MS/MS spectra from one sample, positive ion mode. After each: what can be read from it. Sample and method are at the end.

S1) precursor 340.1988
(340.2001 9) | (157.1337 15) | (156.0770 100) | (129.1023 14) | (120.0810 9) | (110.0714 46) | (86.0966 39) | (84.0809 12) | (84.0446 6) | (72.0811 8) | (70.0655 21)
Peaks explained: 157.1337 C8H17N2O+, 156.0770 C6H10N3O2+, 110.0714 C5H8N3+, 86.0966 C5H12N+, 84.0809 C5H10N+, 70.0655 C4H8N+. Tentatively CCC(C)C(NC(=O)C(C)N)C(=O)NC(Cc1cnc[nH]1)C(=O)O or a related isomer (C15H25N5O4, [M+H]+). Estimated probability 0.52. RT = 54 s.
Chance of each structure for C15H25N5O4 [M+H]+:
CCC(C)C(NC(=O)C(C)N)C(=O)NC(Cc1cnc[nH]1)C(=O)O (0.26)
CC(C)CC(NC(=O)C(C)N)C(=O)NC(Cc1cnc[nH]1)C(=O)O (0.05)
other (0.69)

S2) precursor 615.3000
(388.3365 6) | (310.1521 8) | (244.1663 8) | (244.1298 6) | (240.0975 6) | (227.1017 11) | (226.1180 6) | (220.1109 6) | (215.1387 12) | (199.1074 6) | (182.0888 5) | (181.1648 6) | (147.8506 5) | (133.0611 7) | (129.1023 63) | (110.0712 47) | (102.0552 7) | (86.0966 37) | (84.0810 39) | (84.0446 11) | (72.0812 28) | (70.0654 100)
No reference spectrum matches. No confident formula. Small ions: 110.0712 C5H8N3+, 84.0810 C5H10N+, 70.0654 C4H8N+. Often a marker: 110.0712 (histidine immonium), 84.0810 (lysine or pipecolate immonium), 70.0654 (proline immonium); isomers are possible. RT = 58 s

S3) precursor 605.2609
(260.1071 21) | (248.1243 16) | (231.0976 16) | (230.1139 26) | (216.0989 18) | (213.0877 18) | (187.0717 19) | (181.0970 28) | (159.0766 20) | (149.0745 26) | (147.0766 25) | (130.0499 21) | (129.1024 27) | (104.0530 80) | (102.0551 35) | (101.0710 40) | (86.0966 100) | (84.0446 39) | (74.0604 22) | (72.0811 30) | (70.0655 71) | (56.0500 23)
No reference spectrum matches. No confident formula. Small ions: 101.0710 C4H9N2O+, 86.0966 C5H12N+, 70.0655 C4H8N+. Often a marker: 86.0966 (leucine or isoleucine immonium), 70.0655 (proline immonium); isomers are possible. RT = 37 s

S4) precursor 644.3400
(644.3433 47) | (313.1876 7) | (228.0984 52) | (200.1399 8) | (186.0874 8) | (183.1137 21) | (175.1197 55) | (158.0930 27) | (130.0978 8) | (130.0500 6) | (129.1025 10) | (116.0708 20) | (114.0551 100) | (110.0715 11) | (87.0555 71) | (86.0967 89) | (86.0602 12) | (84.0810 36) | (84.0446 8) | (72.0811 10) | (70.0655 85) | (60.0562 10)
Assigned ions: 114.0551 C5H8NO2+, 87.0555 C3H7N2O+, 86.0967 C5H12N+, 70.0655 C4H8N+. Likely formula C26H45N9O10 ([M+H]+, ion C26H46N9O10+). Estimated probability 0.75. RT = 108 s

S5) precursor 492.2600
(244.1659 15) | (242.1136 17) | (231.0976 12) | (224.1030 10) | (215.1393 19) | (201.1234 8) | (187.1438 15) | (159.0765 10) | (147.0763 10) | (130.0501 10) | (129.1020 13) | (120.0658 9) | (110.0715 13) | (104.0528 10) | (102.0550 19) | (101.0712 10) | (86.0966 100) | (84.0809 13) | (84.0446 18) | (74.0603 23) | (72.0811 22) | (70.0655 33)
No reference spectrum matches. No confident formula. Small ions: 86.0966 C5H12N+, 74.0603 C3H8NO+, 70.0655 C4H8N+. Often a marker: 86.0966 (leucine or isoleucine immonium), 70.0655 (proline immonium); isomers are possible. RT = 42 s

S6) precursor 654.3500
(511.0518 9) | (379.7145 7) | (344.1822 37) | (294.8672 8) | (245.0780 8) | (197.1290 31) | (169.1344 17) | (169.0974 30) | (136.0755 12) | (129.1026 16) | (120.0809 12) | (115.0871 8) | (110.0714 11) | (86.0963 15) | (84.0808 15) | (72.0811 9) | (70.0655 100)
Peaks explained: 344.1822 C15H26N3O6+, 70.0655 C4H8N+. Ion formula probably C34H48N5O8+. Estimated probability 0.53. RT = 93 s

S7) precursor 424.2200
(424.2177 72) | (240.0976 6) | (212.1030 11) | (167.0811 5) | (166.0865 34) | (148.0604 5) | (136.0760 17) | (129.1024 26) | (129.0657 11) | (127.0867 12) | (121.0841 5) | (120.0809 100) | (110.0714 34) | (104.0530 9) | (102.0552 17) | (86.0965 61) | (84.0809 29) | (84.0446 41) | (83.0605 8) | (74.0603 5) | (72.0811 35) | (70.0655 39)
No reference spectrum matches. No confident formula. Small ions: 120.0809 C8H10N+, 86.0965 C5H12N+, 84.0446 C4H6NO+. Often a marker: 120.0809 (phenylalanine immonium), 86.0965 (leucine or isoleucine immonium), 84.0446 (glutamate or glutamine fragment); isomers are possible. RT = 90 s

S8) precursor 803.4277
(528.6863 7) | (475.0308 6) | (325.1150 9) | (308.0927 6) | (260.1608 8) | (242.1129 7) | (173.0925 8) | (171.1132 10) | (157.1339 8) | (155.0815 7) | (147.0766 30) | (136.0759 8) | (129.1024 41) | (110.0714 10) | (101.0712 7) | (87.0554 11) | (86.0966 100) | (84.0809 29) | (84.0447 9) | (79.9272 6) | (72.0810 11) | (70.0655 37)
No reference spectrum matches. No confident formula. Small ions: 147.0766 C5H11N2O3+, 86.0966 C5H12N+, 70.0655 C4H8N+. Often a marker: 86.0966 (leucine or isoleucine immonium), 70.0655 (proline immonium); isomers are possible. RT = 123 s

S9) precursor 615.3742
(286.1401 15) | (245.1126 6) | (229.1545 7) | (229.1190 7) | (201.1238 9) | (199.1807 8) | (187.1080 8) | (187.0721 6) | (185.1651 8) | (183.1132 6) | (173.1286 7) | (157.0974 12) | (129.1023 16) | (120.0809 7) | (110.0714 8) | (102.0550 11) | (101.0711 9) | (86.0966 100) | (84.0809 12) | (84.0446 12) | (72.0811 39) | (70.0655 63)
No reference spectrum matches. No confident formula. Small ions: 86.0966 C5H12N+, 72.0811 C4H10N+, 70.0655 C4H8N+. Often a marker: 86.0966 (leucine or isoleucine immonium), 70.0655 (proline immonium); isomers are possible. RT = 174 s

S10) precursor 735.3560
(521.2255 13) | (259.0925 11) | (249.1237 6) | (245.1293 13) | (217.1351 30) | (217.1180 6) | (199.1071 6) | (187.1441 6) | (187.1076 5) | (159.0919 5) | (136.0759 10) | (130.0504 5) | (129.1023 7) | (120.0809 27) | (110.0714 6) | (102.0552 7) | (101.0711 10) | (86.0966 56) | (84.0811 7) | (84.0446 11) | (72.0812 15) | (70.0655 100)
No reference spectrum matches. No confident formula. Small ions: 120.0809 C8H10N+, 86.0966 C5H12N+, 70.0655 C4H8N+. Often a marker: 120.0809 (phenylalanine immonium), 86.0966 (leucine or isoleucine immonium), 70.0655 (proline immonium); isomers are possible. RT = 172 s

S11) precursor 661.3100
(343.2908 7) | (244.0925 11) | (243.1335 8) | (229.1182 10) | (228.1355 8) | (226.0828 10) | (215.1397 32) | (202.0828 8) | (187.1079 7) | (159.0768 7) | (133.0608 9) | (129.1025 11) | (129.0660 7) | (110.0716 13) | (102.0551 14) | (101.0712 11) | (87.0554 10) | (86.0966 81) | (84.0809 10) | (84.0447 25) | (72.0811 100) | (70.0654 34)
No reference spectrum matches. No confident formula. Small ions: 86.0966 C5H12N+, 72.0811 C4H10N+, 70.0654 C4H8N+. Often a marker: 86.0966 (leucine or isoleucine immonium), 70.0654 (proline immonium); isomers are possible. RT = 71 s

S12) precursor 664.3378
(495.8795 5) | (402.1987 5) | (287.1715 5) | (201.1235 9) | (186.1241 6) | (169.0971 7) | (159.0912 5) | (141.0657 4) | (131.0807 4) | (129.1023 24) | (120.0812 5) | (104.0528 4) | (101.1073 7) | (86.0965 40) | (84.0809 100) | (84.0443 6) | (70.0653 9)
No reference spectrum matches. No confident formula. Small ions: 86.0965 C5H12N+, 84.0809 C5H10N+, 70.0653 C4H8N+. Often a marker: 86.0965 (leucine or isoleucine immonium), 84.0809 (lysine or pipecolate immonium); isomers are possible. RT = 101 s

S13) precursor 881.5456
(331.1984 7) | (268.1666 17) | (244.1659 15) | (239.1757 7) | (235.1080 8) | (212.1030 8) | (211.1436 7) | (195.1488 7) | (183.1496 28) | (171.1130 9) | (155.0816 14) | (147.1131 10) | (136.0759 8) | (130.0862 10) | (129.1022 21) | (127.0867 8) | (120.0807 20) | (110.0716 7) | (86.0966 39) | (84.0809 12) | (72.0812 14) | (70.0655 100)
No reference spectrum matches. No confident formula. Small ions: 120.0807 C8H10N+, 86.0966 C5H12N+, 70.0655 C4H8N+. Often a marker: 120.0807 (phenylalanine immonium), 86.0966 (leucine or isoleucine immonium), 70.0655 (proline immonium); isomers are possible. RT = 174 s

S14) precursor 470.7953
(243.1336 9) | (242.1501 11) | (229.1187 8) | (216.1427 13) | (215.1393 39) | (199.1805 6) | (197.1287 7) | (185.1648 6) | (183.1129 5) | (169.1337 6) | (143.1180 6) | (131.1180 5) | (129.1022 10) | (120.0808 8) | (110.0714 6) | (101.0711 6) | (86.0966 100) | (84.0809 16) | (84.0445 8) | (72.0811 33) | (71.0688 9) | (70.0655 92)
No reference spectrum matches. No confident formula. Small ions: 86.0966 C5H12N+, 72.0811 C4H10N+, 70.0655 C4H8N+. Often a marker: 86.0966 (leucine or isoleucine immonium), 70.0655 (proline immonium); isomers are possible. RT = 177 s

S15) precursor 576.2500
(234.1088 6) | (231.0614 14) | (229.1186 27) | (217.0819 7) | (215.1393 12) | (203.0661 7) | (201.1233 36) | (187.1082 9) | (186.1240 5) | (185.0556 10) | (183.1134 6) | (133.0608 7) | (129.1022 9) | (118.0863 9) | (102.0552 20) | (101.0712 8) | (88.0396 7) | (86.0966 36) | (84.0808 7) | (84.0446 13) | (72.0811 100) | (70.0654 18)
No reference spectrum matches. No confident formula. Small ions: 102.0552 C4H8NO2+, 86.0966 C5H12N+, 72.0811 C4H10N+. Often a marker: 86.0966 (leucine or isoleucine immonium); isomers are possible. RT = 48 s

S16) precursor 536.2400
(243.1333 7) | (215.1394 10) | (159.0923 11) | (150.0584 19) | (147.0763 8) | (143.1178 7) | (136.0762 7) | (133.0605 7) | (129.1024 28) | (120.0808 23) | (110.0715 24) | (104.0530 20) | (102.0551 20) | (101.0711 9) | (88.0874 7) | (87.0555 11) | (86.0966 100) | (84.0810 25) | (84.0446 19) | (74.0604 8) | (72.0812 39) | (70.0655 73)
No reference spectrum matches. No confident formula. Small ions: 86.0966 C5H12N+, 72.0812 C4H10N+, 70.0655 C4H8N+. Often a marker: 86.0966 (leucine or isoleucine immonium), 70.0655 (proline immonium); isomers are possible. RT = 85 s

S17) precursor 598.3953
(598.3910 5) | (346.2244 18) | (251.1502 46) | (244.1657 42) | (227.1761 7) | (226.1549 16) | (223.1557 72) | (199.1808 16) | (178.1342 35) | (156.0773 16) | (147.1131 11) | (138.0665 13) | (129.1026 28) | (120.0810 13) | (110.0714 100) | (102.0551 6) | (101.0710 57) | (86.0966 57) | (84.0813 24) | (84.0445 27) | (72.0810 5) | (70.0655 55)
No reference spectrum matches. No confident formula. Small ions: 110.0714 C5H8N3+, 101.0710 C4H9N2O+, 86.0966 C5H12N+. Often a marker: 110.0714 (histidine immonium), 86.0966 (leucine or isoleucine immonium); isomers are possible. RT = 57 s

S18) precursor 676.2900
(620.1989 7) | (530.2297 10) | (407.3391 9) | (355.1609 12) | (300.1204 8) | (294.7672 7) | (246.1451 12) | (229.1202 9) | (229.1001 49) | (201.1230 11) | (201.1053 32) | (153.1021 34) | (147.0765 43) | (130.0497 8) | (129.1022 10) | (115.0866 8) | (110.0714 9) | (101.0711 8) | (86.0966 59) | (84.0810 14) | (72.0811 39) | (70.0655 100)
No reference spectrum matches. No confident formula. Small ions: 147.0765 C5H11N2O3+, 86.0966 C5H12N+, 70.0655 C4H8N+. Often a marker: 86.0966 (leucine or isoleucine immonium), 70.0655 (proline immonium); isomers are possible. RT = 92 s

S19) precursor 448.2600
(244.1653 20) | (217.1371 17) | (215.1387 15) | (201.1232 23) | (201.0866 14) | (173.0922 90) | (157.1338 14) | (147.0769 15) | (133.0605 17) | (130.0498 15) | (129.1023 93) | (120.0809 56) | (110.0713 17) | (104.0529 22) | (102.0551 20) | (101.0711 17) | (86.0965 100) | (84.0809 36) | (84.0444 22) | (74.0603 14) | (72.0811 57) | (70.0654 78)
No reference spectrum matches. Candidate ion formulas, none certain: C27H34N3O3+, score 0.32. Small ions: 173.0922 C7H13N2O3+, 86.0965 C5H12N+, 70.0654 C4H8N+. Often a marker: 86.0965 (leucine or isoleucine immonium), 70.0654 (proline immonium); isomers are possible. RT = 53 s

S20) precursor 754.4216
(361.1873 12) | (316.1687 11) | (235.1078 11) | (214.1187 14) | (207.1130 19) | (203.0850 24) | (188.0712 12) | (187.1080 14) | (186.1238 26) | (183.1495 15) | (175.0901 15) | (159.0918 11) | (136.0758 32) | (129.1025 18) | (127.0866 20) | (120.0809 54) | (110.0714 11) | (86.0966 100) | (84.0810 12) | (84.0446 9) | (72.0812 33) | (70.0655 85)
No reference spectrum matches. Candidate ion formulas, none certain: C48H56N3O5+, score 0.08. Small ions: 120.0809 C8H10N+, 86.0966 C5H12N+, 70.0655 C4H8N+. Often a marker: 120.0809 (phenylalanine immonium), 86.0966 (leucine or isoleucine immonium), 70.0655 (proline immonium); isomers are possible. RT = 213 s

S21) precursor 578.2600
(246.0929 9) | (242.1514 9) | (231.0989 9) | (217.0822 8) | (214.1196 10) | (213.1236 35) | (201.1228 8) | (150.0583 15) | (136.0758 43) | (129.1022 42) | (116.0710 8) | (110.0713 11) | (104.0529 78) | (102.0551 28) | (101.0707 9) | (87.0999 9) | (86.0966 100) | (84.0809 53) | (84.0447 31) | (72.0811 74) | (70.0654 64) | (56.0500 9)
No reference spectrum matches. No confident formula. Small ions: 86.0966 C5H12N+, 72.0811 C4H10N+, 70.0654 C4H8N+. Often a marker: 86.0966 (leucine or isoleucine immonium), 70.0654 (proline immonium); isomers are possible. RT = 95 s

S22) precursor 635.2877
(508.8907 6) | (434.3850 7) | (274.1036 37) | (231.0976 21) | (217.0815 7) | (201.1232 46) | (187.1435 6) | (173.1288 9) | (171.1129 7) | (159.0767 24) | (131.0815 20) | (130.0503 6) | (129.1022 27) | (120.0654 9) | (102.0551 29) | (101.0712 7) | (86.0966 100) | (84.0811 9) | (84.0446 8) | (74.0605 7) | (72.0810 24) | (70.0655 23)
Likely formula C25H42N6O13 ([M+H]+, ion C25H43N6O13+). This scan alone may not settle the call. Estimated probability 0.81. RT = 59 s

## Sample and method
Species: Mus musculus
Mass spectrometer: Q Exactive
Sample: material: duodenum; method: reverse phase C18, positive ESI, Q Exactive; extract: methanol-water (1:1)
Project: ABX 3D Mouse Plates 1-16
